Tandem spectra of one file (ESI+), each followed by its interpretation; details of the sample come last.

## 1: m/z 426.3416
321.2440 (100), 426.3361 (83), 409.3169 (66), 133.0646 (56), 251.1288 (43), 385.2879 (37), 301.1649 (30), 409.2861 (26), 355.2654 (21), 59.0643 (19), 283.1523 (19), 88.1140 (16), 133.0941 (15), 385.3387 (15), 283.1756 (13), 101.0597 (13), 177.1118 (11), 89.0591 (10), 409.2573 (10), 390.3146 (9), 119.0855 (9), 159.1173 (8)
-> Mass differences fit NH3 to 409.3169. Low-mass fragments fit 159.1173 C12H15+, 119.0855 C9H11+, 89.0591 C4H9O2+. Formula: undetermined. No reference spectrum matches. It comes off at 1.0 min.

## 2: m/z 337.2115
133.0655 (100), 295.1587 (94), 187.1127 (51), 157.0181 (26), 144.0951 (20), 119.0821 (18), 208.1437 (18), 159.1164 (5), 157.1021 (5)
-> Low-mass fragments fit 159.1164 C12H15+, 157.1021 C12H13+. Formula: undetermined. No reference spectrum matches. It comes off at 1.0 min.

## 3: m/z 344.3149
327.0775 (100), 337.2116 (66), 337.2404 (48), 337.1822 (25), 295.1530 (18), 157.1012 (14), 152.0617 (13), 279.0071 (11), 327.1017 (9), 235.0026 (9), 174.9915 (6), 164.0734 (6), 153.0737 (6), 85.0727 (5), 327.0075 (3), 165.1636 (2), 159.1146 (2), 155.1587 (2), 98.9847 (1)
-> Tentative composition C20H42NO3+. A better scan would help confirm this. Some main peaks are unassigned, so the spectrum may be mixed. It comes off at 1.1 min.

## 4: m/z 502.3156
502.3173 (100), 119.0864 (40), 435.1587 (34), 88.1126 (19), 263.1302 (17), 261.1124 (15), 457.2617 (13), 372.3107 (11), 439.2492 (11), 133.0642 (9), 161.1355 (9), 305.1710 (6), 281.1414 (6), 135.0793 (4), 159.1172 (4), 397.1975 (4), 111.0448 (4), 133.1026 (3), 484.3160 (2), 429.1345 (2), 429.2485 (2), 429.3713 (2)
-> Low-mass fragments fit 159.1172 C12H15+, 119.0864 C9H11+, 111.0448 C6H7O2+, 88.1126 C5H14N+. Formula: undetermined. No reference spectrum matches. It comes off at 1.1 min.

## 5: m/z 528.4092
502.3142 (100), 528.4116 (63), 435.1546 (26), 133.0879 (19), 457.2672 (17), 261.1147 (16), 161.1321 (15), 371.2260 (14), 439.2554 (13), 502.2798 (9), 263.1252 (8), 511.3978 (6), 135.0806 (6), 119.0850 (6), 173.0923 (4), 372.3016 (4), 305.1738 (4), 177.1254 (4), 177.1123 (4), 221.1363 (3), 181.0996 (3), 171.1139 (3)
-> Tentative composition C26H58NO9+. A better scan would help confirm this. Some main peaks are unassigned, so the spectrum may be mixed. It comes off at 1.1 min.

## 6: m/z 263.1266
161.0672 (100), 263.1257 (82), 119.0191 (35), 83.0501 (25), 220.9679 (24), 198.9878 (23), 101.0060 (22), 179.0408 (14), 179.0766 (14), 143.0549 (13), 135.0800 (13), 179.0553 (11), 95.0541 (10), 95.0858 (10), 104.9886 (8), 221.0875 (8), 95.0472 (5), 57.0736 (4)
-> Low-mass fragments fit 95.0858 C7H11+, 83.0501 C5H7O+. Formula: undetermined. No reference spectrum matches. It comes off at 1.1 min.

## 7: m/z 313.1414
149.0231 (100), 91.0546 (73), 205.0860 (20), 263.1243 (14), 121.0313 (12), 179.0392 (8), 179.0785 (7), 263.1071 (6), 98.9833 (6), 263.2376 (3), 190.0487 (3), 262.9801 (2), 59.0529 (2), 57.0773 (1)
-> Likely Benzyl butyl phthalate, CCCCOC(=O)c1ccccc1C(=O)OCc1ccccc1 or a close isomer (C19H20O4, [M+H]+). It comes off at 1.1 min.
Structure candidates for C19H20O4 [M+H]+, most likely first: Benzyl butyl phthalate, CCCCOC(=O)c1ccccc1C(=O)OCc1ccccc1 0.44; not listed 0.56
Peak formulas, by exact mass: m/z 263.1071 C18H15O2+; m/z 205.0860 C12H13O3+; m/z 149.0231 C8H5O3+; m/z 91.0546 C7H7+

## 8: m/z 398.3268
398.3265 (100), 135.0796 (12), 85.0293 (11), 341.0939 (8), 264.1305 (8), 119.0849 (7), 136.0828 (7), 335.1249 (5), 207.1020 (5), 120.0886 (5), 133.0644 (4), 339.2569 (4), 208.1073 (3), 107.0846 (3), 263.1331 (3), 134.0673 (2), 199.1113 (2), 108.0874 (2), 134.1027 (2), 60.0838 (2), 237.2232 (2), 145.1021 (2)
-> Low-mass fragments fit 145.1021 C11H13+, 119.0849 C9H11+, 85.0293 C4H5O2+. Formula: undetermined. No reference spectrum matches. It comes off at 1.1 min.

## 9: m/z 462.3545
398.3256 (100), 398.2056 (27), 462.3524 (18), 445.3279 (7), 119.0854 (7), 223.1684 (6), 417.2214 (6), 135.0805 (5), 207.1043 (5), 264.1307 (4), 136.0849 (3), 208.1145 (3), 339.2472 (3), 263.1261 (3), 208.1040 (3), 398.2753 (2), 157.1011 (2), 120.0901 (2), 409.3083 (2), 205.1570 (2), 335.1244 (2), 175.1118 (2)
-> Low-mass fragments fit 119.0854 C9H11+. Candidate ion formulas, none certain: C23H48N3O6+ 0.14. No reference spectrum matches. It comes off at 1.1 min.

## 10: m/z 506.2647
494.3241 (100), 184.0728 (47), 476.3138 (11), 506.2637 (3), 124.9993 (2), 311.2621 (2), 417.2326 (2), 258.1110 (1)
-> Tentative composition C22H46KNO7P+. Another ion of the same compound would help confirm this. Some main peaks are unassigned, so the spectrum may be mixed. It comes off at 1.1 min.

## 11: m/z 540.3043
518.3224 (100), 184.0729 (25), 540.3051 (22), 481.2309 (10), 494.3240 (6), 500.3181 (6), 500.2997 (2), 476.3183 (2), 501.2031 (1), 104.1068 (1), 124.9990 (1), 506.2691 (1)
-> The ion is C26H48NNaO7P+. Some main peaks are unassigned, so the spectrum may be mixed. It comes off at 1.1 min.

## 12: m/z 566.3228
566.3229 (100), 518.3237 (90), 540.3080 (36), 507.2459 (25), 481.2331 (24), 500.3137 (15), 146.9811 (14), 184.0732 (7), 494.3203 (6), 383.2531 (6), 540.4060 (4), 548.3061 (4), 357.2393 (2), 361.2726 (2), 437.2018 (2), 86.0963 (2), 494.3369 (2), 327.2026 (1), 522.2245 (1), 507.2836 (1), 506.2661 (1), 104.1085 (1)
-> Ion C28H50NNaO7P+, likely [M+Na]+ of C28H50NO7P; structure open. Likely class: Glycerophospholipids. It comes off at 1.1 min.
Peak formulas, by exact mass: m/z 566.3229 C28H50NNaO7P+ (precursor); m/z 507.2459 C25H41NaO7P+; m/z 481.2331 C23H39NaO7P+; m/z 146.9811 C2H5NaO4P+

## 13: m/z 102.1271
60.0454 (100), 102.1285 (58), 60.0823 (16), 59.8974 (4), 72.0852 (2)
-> Tentative composition C6H16N+. Some main peaks are unassigned, so the spectrum may be mixed. It comes off at 1.1 min.

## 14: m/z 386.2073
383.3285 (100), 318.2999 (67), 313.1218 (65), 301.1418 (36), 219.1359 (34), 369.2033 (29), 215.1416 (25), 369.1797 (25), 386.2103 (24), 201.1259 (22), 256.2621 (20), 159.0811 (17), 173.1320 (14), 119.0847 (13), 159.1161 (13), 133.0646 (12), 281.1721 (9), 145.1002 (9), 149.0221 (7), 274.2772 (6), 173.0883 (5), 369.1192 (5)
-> Tentative composition C21H28N3O4+. A better scan would help confirm this. It comes off at 1.1 min.

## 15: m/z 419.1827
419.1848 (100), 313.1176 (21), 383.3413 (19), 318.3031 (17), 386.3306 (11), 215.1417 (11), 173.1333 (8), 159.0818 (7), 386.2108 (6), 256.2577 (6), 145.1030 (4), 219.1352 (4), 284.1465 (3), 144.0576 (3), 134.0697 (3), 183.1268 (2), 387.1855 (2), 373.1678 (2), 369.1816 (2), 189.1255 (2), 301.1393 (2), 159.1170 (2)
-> Low-mass fragments fit 173.1333 C13H17+, 159.1170 C12H15+. Formula: undetermined. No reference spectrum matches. It comes off at 1.2 min.

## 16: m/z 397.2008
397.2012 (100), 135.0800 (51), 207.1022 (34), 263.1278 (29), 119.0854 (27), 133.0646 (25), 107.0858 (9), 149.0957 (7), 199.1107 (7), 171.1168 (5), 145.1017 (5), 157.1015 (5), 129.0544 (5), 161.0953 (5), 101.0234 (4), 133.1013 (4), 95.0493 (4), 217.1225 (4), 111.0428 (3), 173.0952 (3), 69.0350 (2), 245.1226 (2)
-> Tentative composition C24H29O5+. It comes off at 1.2 min.
Structure candidates for C24H30O6 [M+H-H2O]+, most likely first: Dimethyldibenzylidene sorbitol, Cc1ccc(C2OC3COC(c4ccc(C)c(C)c4)OC3C(C(O)CO)O2)cc1C 0.10; Cc1cc(C)cc(C2OC3COC(c4cc(C)cc(C)c4)OC3C(C(O)CO)O2)c1 0.03; not listed 0.87
Peak formulas, by exact mass: m/z 397.2012 C24H29O5+ (precursor); m/z 263.1278 C15H19O4+; m/z 217.1225 C14H17O2+; m/z 207.1022 C12H15O3+; m/z 199.1107 C14H15O+; m/z 173.0952 C12H13O+; m/z 171.1168 C13H15+; m/z 161.0953 C11H13O+; m/z 157.1015 C12H13+; m/z 149.0957 C10H13O+; m/z 145.1017 C11H13+; m/z 135.0800 C9H11O+; m/z 133.1013 C10H13+; m/z 133.0646 C9H9O+; m/z 129.0544 C6H9O3+; m/z 119.0854 C9H11+; m/z 107.0858 C8H11+; m/z 101.0234 C4H5O3+; m/z 95.0493 C6H7O+

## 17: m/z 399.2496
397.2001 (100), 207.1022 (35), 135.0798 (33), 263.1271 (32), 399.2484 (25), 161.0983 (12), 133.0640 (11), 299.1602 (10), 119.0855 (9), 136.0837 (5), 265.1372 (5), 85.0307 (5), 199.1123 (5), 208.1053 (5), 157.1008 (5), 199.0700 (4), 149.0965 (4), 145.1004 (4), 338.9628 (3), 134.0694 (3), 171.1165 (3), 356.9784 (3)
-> Tentative composition C18H40O7P+. A better scan would help confirm this. It comes off at 1.2 min.

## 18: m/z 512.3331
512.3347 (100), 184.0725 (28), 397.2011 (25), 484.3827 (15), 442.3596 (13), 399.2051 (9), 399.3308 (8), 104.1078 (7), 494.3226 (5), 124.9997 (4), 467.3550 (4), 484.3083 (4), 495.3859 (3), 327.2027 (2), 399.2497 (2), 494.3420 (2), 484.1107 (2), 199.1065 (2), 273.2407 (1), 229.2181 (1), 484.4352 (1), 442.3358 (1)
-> A weak lead: LPC 16:0;O, C24H50NO8P, [M+H]+. A better scan would help confirm this. It comes off at 1.2 min.
Peak formulas, by exact mass: m/z 512.3347 C24H51NO8P+ (precursor); m/z 494.3226 C24H49NO7P+; m/z 399.2497 C18H40O7P+; m/z 397.2011 C17H34O8P+; m/z 184.0725 C5H15NO4P+; m/z 124.9997 C2H6O4P+; m/z 104.1078 C5H14NO+

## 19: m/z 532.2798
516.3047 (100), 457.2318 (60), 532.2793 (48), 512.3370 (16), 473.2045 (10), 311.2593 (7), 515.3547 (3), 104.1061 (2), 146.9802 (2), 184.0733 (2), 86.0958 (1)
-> Tentative composition C24H48KNO7P+. It comes off at 1.2 min.

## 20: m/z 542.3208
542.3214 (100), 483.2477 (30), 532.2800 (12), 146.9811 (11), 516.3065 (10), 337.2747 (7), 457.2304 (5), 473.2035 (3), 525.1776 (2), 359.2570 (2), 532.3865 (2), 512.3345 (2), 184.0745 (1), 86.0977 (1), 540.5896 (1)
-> Ion C26H50NNaO7P+, likely [M+Na]+ of C26H50NO7P; structure open. Likely class: Glycerophospholipids. It comes off at 1.2 min.
Peak formulas, by exact mass: m/z 542.3214 C26H50NNaO7P+ (precursor); m/z 483.2477 C23H41NaO7P+; m/z 457.2304 C21H39NaO7P+; m/z 337.2747 C21H37O3+; m/z 146.9811 C2H5NaO4P+

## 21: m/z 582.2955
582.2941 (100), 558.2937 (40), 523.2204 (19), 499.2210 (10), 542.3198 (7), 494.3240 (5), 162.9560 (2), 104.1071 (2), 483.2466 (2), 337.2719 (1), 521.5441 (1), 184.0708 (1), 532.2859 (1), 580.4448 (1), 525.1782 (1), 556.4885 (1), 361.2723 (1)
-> The ion is C28H50KNO7P+. Another ion of the same compound would help confirm this. It comes off at 1.2 min.

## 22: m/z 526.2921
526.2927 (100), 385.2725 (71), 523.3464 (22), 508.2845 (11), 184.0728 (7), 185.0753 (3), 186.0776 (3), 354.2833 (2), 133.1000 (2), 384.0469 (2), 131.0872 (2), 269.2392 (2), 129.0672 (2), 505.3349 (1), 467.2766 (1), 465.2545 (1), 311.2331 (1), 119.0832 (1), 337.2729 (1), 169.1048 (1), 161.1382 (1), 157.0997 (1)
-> The ion is C27H45NO7P+. A better scan would help confirm this. It comes off at 1.2 min.

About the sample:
Organism or sample type: Mus musculus
Material: plasma
Time: 10 months
Treatment: maternal control diet, no BPA
Dataset: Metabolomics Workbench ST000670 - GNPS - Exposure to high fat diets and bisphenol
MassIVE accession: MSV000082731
